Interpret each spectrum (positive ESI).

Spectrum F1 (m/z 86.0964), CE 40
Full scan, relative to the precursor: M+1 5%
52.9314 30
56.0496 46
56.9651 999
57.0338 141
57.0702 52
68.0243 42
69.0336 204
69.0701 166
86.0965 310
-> The ion is C5H12N+. This scan alone may not settle the call. RT 162 s.

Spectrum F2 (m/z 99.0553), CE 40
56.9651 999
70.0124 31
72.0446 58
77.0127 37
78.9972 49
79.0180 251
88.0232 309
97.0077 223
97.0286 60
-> Tentative composition C4H7N2O+. The call may need more than this one scan. Much of the strong signal is not assigned to this ion. The spectrum may be mixed. RT 164 s.

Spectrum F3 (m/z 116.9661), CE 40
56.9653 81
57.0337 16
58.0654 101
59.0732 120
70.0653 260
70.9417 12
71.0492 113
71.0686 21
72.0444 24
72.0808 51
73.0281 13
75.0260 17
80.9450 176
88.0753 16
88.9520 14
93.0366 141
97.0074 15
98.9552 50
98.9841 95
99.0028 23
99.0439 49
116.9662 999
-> Reads as inorganic or metal-containing ion. This scan alone may not settle the call. (p = 0.78). RT 164 s.

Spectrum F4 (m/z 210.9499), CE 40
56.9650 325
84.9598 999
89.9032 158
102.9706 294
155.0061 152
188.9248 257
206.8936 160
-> Reads as inorganic or metal-containing ion. (p = 0.80) The spectrum may be mixed. RT 166 s.

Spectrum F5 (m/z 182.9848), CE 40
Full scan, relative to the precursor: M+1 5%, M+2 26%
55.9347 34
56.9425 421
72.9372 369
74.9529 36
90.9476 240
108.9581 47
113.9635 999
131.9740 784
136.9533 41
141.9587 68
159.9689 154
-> Reads as inorganic or metal-containing ion. (p = 0.80). RT 166 s.

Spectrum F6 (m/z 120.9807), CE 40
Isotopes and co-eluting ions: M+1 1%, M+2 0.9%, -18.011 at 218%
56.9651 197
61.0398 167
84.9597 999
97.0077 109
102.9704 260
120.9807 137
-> Reads as inorganic or metal-containing ion. (p = 0.80). RT 167 s.

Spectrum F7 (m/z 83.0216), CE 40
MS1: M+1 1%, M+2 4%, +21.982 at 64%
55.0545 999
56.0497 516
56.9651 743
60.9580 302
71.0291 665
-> Tentative composition CH4N2NaO+. Much of the strong signal is not assigned to this ion. RT 167 s.

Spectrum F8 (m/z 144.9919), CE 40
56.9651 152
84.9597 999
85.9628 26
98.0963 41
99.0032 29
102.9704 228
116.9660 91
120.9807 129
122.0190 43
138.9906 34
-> Reads as inorganic or metal-containing ion. (p = 0.80) The spectrum may be mixed. RT 169 s.

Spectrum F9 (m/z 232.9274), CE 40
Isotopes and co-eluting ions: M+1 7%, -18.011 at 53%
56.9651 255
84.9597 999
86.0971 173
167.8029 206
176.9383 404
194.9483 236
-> Reads as inorganic or metal-containing ion. (p = 0.80). RT 169 s.

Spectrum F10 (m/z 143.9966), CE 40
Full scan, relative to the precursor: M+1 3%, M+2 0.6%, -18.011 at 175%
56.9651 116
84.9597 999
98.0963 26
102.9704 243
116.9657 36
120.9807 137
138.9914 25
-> Reads as inorganic or metal-containing ion. (p = 0.80). RT 169 s.

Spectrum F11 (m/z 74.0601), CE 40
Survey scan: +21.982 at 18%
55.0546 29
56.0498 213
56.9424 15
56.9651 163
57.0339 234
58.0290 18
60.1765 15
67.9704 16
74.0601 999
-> Likely formula C3H7NO ([M+H]+, ion C3H8NO+). (p = 0.97). RT 170 s.
Peak assignments: 56.0498 C3H6N+; 57.0339 C3H5O+; 58.0290 C2H4NO+; 74.0601 C3H8NO+ (precursor)
Ranked candidates for C3H7NO [M+H]+: Aminoacetone, CC(=O)CN (43%); Propanamide, CCC(N)=O (4%); 3-Aminopropanal, NCCC=O (3%); other (50%)

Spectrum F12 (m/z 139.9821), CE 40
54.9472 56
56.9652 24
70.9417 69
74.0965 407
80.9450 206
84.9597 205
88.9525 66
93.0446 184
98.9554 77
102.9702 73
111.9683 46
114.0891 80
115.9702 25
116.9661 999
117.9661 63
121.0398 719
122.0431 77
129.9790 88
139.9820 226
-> Reads as inorganic or metal-containing ion. This scan alone may not settle the call. (p = 0.78) The spectrum may be mixed. RT 171 s.

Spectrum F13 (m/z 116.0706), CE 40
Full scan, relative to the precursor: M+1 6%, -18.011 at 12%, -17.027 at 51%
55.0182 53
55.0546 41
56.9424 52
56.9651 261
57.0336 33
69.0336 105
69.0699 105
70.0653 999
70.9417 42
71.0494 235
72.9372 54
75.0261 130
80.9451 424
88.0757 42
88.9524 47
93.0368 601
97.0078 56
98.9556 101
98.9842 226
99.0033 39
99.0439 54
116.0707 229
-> Tentative composition C5H10NO2+. RT 172 s.

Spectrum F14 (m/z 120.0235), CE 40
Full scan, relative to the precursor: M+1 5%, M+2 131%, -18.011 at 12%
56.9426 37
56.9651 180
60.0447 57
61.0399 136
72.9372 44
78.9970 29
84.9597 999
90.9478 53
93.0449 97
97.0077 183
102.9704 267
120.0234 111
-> Reads as inorganic or metal-containing ion. (p = 0.80). RT 173 s.

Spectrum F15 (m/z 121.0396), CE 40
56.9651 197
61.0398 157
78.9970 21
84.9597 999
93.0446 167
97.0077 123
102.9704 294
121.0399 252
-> Tentative composition C6H5N2O+. Much of the strong signal is not assigned to this ion. The spectrum may be mixed. RT 173 s.

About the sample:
Sample origin: Canis lupus familiaris
MS platform: Thermo Q Exactive Orbitrap
Sample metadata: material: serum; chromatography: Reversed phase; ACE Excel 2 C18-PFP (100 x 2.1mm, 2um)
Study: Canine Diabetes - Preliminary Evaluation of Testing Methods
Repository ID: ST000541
